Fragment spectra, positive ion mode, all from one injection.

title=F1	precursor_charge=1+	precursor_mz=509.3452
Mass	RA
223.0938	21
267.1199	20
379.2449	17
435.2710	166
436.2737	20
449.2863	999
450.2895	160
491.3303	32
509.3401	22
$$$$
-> No annotation. Retention time: 297 s.

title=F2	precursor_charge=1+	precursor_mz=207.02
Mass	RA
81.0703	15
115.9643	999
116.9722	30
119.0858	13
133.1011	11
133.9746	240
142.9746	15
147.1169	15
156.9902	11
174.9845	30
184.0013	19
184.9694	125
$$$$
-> Reads as inorganic or metal-containing ion. Confidence 0.80. Retention time: 302 s.

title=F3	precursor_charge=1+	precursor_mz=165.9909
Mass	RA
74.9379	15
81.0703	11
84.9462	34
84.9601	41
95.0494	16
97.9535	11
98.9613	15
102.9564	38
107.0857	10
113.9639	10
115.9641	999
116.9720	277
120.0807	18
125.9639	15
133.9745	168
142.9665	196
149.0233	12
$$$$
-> Reads as inorganic or metal-containing ion. Confidence 0.80. Retention time: 301 s.

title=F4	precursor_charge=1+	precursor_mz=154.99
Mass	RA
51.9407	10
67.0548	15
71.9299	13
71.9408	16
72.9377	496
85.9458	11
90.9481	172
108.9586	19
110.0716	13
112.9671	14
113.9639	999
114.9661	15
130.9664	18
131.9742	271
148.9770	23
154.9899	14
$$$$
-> Reads as inorganic or metal-containing ion. Confidence 0.80. Retention time: 303 s.

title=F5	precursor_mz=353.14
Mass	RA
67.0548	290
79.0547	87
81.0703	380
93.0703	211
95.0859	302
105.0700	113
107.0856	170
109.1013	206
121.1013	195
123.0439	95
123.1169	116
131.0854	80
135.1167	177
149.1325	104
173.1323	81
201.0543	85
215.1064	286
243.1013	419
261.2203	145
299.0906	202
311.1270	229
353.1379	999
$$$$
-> Fragments with one fitting formula: 173.1323 C13H17+, 149.1325 C11H17+, 131.0854 C10H11+, 123.1169 C9H15+, 123.0439 C7H7O2+, 109.1013 C8H13+, 107.0856 C8H11+, 105.0700 C8H9+, 95.0859 C7H11+, 93.0703 C7H9+, 81.0703 C6H9+, 79.0547 C6H7+, 67.0548 C5H7+. Retention time: 304 s.

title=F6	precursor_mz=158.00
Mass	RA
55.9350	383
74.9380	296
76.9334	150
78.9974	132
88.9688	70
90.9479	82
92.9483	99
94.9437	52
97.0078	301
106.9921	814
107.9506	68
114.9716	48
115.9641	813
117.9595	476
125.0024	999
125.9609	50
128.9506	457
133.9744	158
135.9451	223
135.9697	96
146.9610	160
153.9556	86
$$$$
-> Reads as inorganic or metal-containing ion. A better scan would help confirm this. Confidence 0.78. Retention time: 297 s.

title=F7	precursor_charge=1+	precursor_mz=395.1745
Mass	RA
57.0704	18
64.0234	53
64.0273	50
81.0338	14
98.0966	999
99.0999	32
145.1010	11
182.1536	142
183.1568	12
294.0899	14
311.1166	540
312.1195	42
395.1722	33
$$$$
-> Fragments with one fitting formula: 98.0966 C6H12N+. Retention time: 296 s.

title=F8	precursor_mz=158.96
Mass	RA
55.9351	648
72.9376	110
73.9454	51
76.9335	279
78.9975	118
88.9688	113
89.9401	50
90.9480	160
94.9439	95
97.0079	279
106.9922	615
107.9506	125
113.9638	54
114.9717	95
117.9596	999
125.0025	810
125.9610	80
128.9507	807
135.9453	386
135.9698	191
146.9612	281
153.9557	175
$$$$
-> Probably not a sample metabolite as such: calcium adduct ion, CaC4H2NO2Na+. Confidence 0.69. Retention time: 304 s.

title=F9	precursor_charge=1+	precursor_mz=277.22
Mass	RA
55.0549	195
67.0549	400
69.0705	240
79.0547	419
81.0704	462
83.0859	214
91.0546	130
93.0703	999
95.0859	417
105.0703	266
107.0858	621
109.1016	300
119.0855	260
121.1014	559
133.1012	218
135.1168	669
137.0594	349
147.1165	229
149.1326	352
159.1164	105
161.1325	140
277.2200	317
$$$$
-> Fragments with one fitting formula: 69.0705 C5H9+, 67.0549 C5H7+. Retention time: 302 s.

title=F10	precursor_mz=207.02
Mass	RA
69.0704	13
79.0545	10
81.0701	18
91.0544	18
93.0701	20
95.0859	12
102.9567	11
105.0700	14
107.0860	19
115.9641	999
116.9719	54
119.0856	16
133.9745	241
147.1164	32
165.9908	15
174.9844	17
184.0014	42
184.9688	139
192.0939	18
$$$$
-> Reads as inorganic or metal-containing ion. Confidence 0.80. Retention time: 294 s.

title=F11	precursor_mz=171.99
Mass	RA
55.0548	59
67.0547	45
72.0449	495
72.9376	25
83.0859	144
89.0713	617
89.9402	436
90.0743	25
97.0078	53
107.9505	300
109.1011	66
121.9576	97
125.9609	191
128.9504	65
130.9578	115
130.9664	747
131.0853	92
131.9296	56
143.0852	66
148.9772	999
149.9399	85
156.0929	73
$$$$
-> Reads as inorganic or metal-containing ion. Confidence 0.80. Retention time: 300 s.

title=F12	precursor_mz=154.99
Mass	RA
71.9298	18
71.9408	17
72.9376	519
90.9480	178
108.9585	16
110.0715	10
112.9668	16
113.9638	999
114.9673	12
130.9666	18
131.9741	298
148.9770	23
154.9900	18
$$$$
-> Reads as inorganic or metal-containing ion. Confidence 0.80. Retention time: 296 s.

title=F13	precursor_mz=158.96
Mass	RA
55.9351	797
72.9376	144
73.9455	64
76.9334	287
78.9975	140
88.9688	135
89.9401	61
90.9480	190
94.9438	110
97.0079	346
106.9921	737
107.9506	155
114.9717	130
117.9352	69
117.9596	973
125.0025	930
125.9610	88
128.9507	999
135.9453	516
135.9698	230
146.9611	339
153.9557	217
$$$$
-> Probably not a sample metabolite as such: calcium adduct ion, CaC4H2NO2Na+. Confidence 0.69. Retention time: 300 s.

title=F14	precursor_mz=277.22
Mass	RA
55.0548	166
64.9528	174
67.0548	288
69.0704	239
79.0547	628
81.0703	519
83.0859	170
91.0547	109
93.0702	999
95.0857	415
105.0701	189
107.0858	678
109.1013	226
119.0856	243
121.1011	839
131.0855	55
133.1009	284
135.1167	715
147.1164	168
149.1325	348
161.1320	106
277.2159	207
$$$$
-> Fragments with one fitting formula: 69.0704 C5H9+, 67.0548 C5H7+, 55.0548 C4H7+. Retention time: 299 s.

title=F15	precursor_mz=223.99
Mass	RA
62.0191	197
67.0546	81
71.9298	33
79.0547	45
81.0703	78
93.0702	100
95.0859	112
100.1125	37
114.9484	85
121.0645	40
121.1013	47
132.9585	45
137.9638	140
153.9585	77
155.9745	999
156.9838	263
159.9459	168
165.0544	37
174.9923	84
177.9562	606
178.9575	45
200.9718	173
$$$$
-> Reads as inorganic or metal-containing ion. Confidence 0.80. Retention time: 299 s.

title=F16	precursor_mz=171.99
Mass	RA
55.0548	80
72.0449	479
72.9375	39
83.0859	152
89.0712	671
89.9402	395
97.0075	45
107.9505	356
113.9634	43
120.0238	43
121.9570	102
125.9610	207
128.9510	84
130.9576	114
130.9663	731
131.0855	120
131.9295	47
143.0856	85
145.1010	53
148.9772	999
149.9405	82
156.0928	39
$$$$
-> Reads as inorganic or metal-containing ion. Confidence 0.80. Retention time: 297 s.

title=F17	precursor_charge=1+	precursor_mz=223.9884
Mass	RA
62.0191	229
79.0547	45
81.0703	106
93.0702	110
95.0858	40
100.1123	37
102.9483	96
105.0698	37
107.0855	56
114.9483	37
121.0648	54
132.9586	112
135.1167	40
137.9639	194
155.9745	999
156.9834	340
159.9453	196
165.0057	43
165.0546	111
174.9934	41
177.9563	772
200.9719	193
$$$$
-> Reads as inorganic or metal-containing ion. Confidence 0.80. Retention time: 304 s.

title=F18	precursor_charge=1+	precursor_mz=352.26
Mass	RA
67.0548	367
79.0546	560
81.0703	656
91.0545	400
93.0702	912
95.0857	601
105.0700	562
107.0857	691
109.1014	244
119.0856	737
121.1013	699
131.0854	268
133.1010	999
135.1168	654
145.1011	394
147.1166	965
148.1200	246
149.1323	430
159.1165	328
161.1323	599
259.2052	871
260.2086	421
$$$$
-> Fragments with one fitting formula: 161.1323 C12H17+, 159.1165 C12H15+, 149.1323 C11H17+, 147.1166 C11H15+, 145.1011 C11H13+, 131.0854 C10H11+, 119.0856 C9H11+, 109.1014 C8H13+, 107.0857 C8H11+, 105.0700 C8H9+, 95.0857 C7H11+, 93.0702 C7H9+, 91.0545 C7H7+, 81.0703 C6H9+, 79.0546 C6H7+, 67.0548 C5H7+. Possible markers: 91.0545 (benzyl or tropylium). Retention time: 294 s.

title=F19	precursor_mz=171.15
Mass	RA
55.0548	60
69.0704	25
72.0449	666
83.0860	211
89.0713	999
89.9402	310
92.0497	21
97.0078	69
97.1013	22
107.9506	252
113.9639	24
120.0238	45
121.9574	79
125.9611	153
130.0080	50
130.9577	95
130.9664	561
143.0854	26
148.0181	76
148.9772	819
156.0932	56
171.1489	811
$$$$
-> Fragments with one fitting formula: 89.0713 C3H9N2O+, 83.0860 C6H11+, 72.0449 C3H6NO+, 55.0548 C4H7+. Retention time: 299 s.

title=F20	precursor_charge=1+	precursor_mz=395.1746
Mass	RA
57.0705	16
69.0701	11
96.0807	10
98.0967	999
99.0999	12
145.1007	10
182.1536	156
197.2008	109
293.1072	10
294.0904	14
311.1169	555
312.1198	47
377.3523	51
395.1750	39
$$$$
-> Fragments with one fitting formula: 98.0967 C6H12N+. Retention time: 300 s.

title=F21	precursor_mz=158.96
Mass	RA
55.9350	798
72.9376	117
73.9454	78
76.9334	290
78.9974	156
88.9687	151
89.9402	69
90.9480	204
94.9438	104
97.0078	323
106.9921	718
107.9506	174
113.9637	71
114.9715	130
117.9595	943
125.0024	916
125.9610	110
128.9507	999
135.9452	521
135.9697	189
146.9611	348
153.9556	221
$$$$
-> Probably not a sample metabolite as such: calcium adduct ion, CaC4H2NO2Na+. Confidence 0.69. Retention time: 297 s.

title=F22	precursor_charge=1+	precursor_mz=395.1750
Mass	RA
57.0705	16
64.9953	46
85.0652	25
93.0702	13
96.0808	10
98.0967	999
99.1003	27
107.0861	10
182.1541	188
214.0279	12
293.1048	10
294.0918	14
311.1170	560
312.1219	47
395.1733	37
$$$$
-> Fragments with one fitting formula: 98.0967 C6H12N+. Retention time: 303 s.

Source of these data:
Species: Euphorbiaceae
MS platform: Q-Exactive Plus
Preparation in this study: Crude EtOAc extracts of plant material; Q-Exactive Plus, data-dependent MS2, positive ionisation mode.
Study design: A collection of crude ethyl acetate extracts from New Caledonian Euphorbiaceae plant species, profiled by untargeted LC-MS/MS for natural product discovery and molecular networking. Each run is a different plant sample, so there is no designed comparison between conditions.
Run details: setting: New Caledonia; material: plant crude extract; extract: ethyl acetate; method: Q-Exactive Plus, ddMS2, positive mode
Project: New Caledonian Euphorbiaceae part1
Keywords: euphorbiaceae, new-caledonia
